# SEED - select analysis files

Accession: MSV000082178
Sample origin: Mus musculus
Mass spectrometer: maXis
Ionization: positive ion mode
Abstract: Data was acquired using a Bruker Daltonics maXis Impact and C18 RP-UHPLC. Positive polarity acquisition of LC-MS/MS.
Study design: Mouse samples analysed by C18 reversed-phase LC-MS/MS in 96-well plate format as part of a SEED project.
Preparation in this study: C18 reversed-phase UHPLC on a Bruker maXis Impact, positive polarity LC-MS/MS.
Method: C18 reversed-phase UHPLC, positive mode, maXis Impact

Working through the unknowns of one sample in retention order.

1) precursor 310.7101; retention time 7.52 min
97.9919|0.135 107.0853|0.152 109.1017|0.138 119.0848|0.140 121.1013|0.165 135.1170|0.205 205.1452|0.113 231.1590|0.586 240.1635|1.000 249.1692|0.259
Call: Fragments with one fitting formula: 109.1017 C8H13+, 107.0853 C8H11+. Formula: undetermined. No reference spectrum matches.

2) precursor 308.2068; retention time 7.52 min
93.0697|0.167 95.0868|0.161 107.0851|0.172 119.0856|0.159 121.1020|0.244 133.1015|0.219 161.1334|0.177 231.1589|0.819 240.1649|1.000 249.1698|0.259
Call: Fragments with one fitting formula: 107.0851 C8H11+, 93.0697 C7H9+. Formula: undetermined. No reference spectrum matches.

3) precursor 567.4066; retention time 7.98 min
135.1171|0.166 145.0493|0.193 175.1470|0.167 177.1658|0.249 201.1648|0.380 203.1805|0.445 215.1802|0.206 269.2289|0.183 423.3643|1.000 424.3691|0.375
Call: Fragments with one fitting formula: 135.1171 C10H15+. Formula: undetermined. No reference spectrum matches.

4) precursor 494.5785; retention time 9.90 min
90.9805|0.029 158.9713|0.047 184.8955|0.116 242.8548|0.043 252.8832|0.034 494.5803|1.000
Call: Reads as inorganic or metal-containing ion.

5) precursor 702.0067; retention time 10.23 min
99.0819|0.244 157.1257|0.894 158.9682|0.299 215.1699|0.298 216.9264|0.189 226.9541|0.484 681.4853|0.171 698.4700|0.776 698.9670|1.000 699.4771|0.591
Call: Formula: undetermined. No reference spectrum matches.

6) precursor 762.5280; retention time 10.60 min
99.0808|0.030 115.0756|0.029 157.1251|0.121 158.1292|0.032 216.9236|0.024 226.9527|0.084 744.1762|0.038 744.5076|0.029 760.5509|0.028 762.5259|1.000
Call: Fragments with one fitting formula: 115.0756 C6H11O2+, 99.0808 C6H11O+. Formula: undetermined. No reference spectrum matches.

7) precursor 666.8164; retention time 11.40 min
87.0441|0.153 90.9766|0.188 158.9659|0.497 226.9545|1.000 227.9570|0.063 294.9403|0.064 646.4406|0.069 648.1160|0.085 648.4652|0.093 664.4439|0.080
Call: Reads as inorganic or metal-containing ion.

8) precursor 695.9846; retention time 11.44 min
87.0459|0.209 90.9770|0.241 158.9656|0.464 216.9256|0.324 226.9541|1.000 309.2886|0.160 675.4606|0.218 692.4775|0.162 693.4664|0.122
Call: Reads as inorganic or metal-containing ion.

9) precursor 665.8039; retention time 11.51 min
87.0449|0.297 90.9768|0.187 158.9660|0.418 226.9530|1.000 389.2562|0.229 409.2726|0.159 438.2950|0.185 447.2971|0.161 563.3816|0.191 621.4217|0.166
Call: Reads as inorganic or metal-containing ion. A better scan would help confirm this.

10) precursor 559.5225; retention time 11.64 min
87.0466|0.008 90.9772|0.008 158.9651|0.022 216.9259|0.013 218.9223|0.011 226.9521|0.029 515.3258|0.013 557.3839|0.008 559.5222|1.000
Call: Reads as inorganic or metal-containing ion.

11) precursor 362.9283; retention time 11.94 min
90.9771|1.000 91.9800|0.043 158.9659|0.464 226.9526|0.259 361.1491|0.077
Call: Reads as inorganic or metal-containing ion.

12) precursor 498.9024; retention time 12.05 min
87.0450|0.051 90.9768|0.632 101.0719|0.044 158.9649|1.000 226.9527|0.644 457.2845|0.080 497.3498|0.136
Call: Reads as salt cluster ion (C7H3O10F6Na6+).

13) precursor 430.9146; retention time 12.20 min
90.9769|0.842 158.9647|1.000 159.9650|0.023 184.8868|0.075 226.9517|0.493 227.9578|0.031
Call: Reads as salt cluster ion (C6H6O12Na7+).

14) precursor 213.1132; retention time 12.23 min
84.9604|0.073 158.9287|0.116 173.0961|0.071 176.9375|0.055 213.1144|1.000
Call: Tentative composition C12H13N4+. A better scan would help confirm this.

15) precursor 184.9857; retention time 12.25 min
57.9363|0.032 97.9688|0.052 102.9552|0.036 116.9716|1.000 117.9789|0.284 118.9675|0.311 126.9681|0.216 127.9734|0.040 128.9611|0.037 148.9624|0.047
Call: Reads as inorganic or metal-containing ion.

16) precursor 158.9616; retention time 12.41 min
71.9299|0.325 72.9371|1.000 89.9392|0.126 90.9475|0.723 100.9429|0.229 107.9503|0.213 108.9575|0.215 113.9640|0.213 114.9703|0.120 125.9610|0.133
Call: Reads as inorganic or metal-containing ion.

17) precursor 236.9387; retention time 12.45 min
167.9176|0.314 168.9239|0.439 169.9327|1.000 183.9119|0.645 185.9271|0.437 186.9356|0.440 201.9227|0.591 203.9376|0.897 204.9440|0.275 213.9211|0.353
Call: Reads as inorganic or metal-containing ion.

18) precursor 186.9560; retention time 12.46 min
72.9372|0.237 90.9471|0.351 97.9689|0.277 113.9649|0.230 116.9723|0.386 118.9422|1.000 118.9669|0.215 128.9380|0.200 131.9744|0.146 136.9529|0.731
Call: Reads as inorganic or metal-containing ion.

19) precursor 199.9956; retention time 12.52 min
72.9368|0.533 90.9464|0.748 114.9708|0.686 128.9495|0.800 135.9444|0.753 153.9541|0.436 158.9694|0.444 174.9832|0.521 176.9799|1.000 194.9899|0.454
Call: Reads as inorganic or metal-containing ion.

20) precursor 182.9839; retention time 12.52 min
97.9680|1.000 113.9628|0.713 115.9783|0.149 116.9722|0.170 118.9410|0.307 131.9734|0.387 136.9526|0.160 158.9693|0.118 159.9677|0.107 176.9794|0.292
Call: Reads as inorganic or metal-containing ion.
